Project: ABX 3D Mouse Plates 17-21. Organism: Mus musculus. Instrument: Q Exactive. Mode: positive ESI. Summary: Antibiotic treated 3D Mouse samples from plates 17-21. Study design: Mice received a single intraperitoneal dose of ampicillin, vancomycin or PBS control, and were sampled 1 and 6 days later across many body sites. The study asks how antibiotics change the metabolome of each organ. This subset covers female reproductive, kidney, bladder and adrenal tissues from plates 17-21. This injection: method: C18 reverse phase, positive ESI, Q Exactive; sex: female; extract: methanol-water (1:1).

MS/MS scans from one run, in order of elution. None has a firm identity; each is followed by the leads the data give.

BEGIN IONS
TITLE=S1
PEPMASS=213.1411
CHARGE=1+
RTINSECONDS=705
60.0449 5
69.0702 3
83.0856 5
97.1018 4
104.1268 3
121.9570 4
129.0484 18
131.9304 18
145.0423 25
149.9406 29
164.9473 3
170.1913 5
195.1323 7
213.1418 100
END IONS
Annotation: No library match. No confident formula.

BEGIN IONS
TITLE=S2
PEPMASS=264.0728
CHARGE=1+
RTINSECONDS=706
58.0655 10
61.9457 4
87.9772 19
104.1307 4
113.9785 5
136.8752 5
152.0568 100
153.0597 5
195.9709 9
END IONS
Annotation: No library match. No confident formula.

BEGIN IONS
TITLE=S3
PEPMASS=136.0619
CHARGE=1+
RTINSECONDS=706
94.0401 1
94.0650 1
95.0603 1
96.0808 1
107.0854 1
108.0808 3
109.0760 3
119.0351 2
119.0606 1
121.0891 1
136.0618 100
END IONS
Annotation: The ion is C5H6N5+.
